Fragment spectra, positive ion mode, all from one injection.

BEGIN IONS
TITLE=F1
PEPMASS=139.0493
139.0491 100 precursor
121.0396 17 C6H5N2O+
121.0629 6
95.0627 1
122.0420 1
120.0327 1
95.0431 1
123.0581 1
83.0761 1
93.0443 1
END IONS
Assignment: Tentatively Urocanic acid, O=C(O)C=Cc1cnc[nH]1 (C6H6N2O2, [M+H]+). Elutes at 24 s.
Possible structures for C6H6N2O2 [M+H]+ (probability): Urocanic acid, O=C(O)C=Cc1cnc[nH]1 (61%); not listed (39%)

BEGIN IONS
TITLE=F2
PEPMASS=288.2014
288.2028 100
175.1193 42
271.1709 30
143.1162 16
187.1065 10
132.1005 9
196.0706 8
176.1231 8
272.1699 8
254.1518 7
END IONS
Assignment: The ion is C12H26N5O3+. This scan alone may not settle the call. Elutes at 34 s.

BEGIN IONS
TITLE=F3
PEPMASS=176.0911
176.0912 100 precursor
130.0499 35 C5H8NO3+
130.0860 26 C6H12NO2+
84.0444 15 C4H6NO+
159.0698 8
129.1003 7
118.0868 3 C5H12NO2+
158.0818 3 C7H12NO3+
131.0356 2
104.0686 2 C4H10NO2+
END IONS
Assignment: Tentatively Poly(gamma-ethyl L-glutamate), CCOC(=O)CCC(N)C(=O)O (C7H13NO4, [M+H]+). Class: Carboxylic acids and derivatives. Elutes at 27 s.
Possible structures for C7H13NO4 [M+H]+ (probability): Poly(gamma-ethyl L-glutamate), CCOC(=O)CCC(N)C(=O)O (69%); not listed (31%)

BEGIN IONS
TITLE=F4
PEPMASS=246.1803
246.1792 100 precursor
84.0812 31 C5H10N+
147.0771 24 C5H11N2O3+
112.0504 17 C4H6N3O+
147.1135 15 C6H15N2O2+
229.1529 15 C11H21N2O3+
130.0482 13 C5H8NO3+
113.0517 11
129.1019 10 C6H13N2O+
231.0966 9
END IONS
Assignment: Ion C11H24N3O3+, likely [M+H]+ of C11H23N3O3; structure open. Class: Carboxylic acids and derivatives. Elutes at 20 s.
Possible structures for C11H23N3O3 [M+H]+ (probability): Valyllysine, CC(C)C(N)C(=O)NC(CCCCN)C(=O)O (22%); Lysylvaline, CC(C)C(NC(=O)C(N)CCCCN)C(=O)O (9%); 2-amino-6-(5-aminopentanoylamino)hexanoic acid, NCCCCC(=O)NCCCCC(N)C(=O)O (8%); not listed (61%)

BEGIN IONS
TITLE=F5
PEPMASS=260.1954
260.1939 100 precursor
132.1006 90 C6H14NO2+
84.0810 38 C5H10N+
86.0957 27 C5H12N+
147.1118 17 C6H15N2O2+
243.1674 16 C12H23N2O3+
129.1007 13 C6H13N2O+
147.0752 7 C5H11N2O3+
130.0899 7
101.1063 5 C5H13N2+
END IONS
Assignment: [M+H]+ of C12H25N3O3; a weak lead is Lysyl-Isoleucine, CCC(C)C(NC(=O)C(N)CCCCN)C(=O)O or something close to it. Class: Carboxylic acids and derivatives. Elutes at 30 s.

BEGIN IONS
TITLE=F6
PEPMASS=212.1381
212.1391 100 precursor
195.1111 98 C10H15N2O2+
167.1185 19 C9H15N2O+
196.1229 9
125.0708 7 C6H9N2O+
133.1045 7
132.0993 7
177.0507 6
94.9746 6
125.9832 4
END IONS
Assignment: The ion is C10H18N3O2+. This scan alone may not settle the call. Elutes at 34 s.
Possible structures for C10H17N3O2 [M+H]+ (probability): NCCCC1NC(=O)C2CCCN2C1=O (25%); not listed (75%)

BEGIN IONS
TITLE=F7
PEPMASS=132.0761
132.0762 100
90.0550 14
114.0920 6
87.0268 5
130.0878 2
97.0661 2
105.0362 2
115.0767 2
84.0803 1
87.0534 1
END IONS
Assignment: Tentatively Creatine, CN(CC(=O)O)C(=N)N (C4H9N3O2, [M+H]+). Elutes at 20 s.

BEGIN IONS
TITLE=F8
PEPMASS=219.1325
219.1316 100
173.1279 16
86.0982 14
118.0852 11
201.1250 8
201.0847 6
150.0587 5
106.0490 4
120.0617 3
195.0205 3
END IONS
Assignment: Tentative composition C9H19N2O4+. Elutes at 26 s.

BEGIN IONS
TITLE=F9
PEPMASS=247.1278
229.1169 100 C10H17N2O4+
228.1331 64
183.1118 50 C9H15N2O2+
247.1290 29 precursor
118.0852 17 C5H12NO2+
86.0964 14 C5H12N+
84.0439 12 C4H6NO+
83.0598 8 C4H7N2+
230.1090 7
101.0700 6 C4H9N2O+
END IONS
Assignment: [M+H]+ of C10H18N2O5; a weak lead is H-glu-val-oh, CC(C)C(NC(=O)C(N)CCC(=O)O)C(=O)O or something close to it. Class: Carboxylic acids and derivatives. Elutes at 33 s.
Possible structures for C10H18N2O5 [M+H]+ (probability): H-glu-val-oh, CC(C)C(NC(=O)C(N)CCC(=O)O)C(=O)O (55%); gamma-glutamylvaline, CC(C)C(NC(=O)CCC(N)C(=O)O)C(=O)O (4%); not listed (41%)

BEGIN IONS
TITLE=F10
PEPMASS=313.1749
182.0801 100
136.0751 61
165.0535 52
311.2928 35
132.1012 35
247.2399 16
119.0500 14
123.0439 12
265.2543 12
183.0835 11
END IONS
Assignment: Formula candidates: C15H25N2O5+ 0.16. Elutes at 35 s.

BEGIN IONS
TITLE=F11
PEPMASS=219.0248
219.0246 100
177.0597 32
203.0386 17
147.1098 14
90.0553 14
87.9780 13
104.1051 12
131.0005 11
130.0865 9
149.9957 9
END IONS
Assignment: Unknown. Elutes at 17 s.

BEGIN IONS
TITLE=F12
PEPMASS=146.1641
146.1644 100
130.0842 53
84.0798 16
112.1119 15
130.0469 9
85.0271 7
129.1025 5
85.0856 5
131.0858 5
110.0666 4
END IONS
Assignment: The ion is C7H20N3+. Elutes at 16 s.

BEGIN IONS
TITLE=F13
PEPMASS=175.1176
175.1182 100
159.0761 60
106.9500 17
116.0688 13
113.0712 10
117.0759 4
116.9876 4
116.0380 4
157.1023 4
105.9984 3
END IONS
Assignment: The ion is C6H15N4O2+. This scan alone may not settle the call. Elutes at 16 s.

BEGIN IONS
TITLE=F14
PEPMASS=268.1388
137.0451 100 C4H9O5+
132.1008 23 C6H14NO2+
110.0709 15
86.0970 6 C5H12N+
138.0482 6
223.1523 3
END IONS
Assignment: Tentative composition C10H22NO7+. This ion alone may not settle the call. Elutes at 26 s.

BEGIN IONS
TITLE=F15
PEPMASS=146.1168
146.1167 100 precursor
130.0488 12
87.0443 8 C4H7O2+
84.0447 6 C4H6NO+
130.0861 6 C6H12NO2+
84.0805 5 C5H10N+
102.0549 3 C4H8NO2+
90.0550 1 C3H8NO2+
88.0436 1
129.1014 1
END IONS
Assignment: The ion is C7H16NO2+. Elutes at 18 s.

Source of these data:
Organism: Mus musculus
Acquired on: maXis
Preparation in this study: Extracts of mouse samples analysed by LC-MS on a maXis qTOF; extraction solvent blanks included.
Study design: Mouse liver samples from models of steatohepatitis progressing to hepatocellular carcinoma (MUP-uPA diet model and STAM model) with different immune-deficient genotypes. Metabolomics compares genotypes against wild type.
Run details: model: MUP-uPA; genotype: wild type
Data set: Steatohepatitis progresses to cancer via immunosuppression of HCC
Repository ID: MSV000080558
